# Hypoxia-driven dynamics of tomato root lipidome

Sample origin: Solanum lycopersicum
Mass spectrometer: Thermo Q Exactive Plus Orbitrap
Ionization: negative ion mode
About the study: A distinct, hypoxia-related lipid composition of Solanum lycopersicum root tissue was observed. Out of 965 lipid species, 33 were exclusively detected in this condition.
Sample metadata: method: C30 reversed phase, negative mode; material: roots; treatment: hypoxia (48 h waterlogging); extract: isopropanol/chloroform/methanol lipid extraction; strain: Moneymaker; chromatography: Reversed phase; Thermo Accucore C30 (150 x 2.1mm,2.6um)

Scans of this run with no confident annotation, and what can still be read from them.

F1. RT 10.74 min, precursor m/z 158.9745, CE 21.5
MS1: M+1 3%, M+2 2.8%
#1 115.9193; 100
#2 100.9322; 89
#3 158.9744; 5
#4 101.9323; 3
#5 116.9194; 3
Reads as inorganic or metal-containing ion.

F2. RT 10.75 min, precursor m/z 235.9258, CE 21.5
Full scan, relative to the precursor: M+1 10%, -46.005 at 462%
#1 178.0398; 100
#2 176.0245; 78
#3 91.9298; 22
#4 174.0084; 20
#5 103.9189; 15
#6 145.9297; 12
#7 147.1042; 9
Reads as inorganic or metal-containing ion. A better scan would help confirm this.

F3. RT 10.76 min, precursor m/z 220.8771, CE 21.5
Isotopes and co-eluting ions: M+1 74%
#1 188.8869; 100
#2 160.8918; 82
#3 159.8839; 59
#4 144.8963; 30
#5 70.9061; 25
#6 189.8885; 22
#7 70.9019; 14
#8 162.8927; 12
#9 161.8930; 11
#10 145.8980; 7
Reads as inorganic or metal-containing ion.

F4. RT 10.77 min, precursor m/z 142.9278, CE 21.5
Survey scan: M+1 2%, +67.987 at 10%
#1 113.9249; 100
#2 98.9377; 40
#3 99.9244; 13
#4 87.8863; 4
Reads as inorganic or metal-containing ion.

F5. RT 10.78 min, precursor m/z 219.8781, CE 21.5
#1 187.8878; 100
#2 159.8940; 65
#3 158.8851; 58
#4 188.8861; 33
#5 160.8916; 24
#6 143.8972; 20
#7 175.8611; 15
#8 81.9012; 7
Reads as inorganic or metal-containing ion.

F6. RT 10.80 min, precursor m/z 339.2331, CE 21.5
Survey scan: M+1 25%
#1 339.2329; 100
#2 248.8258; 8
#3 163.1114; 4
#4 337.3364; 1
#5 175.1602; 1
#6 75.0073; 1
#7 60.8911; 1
The ion is C23H31O2-.

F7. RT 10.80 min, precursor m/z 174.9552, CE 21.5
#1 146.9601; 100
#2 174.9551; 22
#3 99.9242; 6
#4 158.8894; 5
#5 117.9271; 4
Reads as inorganic or metal-containing ion.

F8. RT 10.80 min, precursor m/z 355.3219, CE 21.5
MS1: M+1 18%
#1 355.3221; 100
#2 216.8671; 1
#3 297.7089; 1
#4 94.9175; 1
Tentative composition C22H43O3-.

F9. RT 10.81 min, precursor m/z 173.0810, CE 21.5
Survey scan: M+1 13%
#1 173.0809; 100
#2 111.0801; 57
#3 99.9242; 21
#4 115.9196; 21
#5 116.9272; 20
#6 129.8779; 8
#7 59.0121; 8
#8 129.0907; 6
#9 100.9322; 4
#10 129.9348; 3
Reads as inorganic or metal-containing ion. A better scan would help confirm this.

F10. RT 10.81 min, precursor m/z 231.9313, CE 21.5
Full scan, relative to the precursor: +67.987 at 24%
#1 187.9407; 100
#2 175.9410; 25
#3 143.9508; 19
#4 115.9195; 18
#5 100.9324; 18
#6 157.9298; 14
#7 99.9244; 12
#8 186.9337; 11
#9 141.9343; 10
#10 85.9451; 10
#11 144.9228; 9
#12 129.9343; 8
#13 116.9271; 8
Reads as inorganic or metal-containing ion.

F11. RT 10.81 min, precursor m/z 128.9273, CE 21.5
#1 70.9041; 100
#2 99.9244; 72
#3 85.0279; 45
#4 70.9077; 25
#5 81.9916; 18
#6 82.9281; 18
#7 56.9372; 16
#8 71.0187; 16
Reads as inorganic or metal-containing ion. The spectrum may be mixed.

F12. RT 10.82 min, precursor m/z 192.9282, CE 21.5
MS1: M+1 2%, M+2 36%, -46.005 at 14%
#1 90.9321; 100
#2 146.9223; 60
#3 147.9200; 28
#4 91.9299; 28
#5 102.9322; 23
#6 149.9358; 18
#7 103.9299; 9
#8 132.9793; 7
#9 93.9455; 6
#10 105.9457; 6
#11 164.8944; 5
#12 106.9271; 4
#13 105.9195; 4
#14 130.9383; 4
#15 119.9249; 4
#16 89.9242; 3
Reads as inorganic or metal-containing ion.

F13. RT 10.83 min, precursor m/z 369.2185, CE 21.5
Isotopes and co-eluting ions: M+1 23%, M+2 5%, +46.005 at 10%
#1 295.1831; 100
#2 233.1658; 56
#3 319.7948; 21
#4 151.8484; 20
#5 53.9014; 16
Tentative composition C22H29N2O3-. A better scan would help confirm this.

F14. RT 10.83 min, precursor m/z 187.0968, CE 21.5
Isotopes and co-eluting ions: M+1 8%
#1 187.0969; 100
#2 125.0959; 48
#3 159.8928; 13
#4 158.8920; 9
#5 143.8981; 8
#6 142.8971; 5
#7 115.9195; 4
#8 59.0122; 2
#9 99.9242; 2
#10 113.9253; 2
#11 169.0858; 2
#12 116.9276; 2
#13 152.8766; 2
Reads as inorganic or metal-containing ion. A better scan would help confirm this.

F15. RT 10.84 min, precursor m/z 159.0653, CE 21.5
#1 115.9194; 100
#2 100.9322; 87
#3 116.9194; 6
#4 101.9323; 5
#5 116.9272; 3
Reads as inorganic or metal-containing ion. The spectrum may be mixed.

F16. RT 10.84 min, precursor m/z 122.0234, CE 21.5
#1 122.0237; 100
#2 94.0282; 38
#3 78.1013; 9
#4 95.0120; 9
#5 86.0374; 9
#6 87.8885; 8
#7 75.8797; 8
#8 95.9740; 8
Losses from the precursor: HCN to 95.0120, CO to 94.0282.

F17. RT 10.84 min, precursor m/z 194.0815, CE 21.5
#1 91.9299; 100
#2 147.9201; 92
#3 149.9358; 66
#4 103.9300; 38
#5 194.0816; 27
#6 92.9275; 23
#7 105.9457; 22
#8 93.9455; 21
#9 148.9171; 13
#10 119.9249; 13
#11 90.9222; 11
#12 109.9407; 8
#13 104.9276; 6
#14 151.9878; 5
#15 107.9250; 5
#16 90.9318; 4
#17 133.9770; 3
Reads as inorganic or metal-containing ion. The spectrum may be mixed.

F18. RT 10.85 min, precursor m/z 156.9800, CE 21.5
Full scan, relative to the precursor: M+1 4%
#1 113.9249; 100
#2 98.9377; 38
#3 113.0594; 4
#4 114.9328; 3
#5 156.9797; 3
Reads as inorganic or metal-containing ion.

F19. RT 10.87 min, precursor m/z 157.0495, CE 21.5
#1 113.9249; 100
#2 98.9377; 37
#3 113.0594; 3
Reads as inorganic or metal-containing ion. The spectrum may be mixed.
